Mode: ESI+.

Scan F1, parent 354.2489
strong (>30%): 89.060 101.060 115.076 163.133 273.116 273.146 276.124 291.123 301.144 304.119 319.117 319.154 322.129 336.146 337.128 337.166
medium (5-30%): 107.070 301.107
Ion formula probably C16H36NO7+. This spectrum alone may not be enough to confirm it. Much of the strong signal is not assigned to this ion. tR 5.0 min.

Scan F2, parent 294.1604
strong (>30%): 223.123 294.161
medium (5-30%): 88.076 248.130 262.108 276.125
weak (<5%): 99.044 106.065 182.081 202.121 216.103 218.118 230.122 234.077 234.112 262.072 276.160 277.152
Fragments with one fitting formula: 106.065 C7H8N+, 88.076 C4H10NO+. tR 5.3 min.

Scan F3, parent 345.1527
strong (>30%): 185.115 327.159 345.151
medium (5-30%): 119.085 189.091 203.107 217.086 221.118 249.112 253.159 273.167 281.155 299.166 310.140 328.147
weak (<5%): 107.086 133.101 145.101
The ion is C14H26NaO8+. Another ion of the same compound would help confirm this. tR 5.6 min.

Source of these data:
Source given for the study: environmental samples
Acquired on: Q Exactive
Preparation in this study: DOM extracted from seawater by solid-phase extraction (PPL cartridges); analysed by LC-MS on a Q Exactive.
This injection: method: Q Exactive LC-MS; setting: coral reef; material: coral reef seawater dissolved organic matter; extract: solid-phase extraction (PPL)
Title: DOM - Curacao Coral Reef
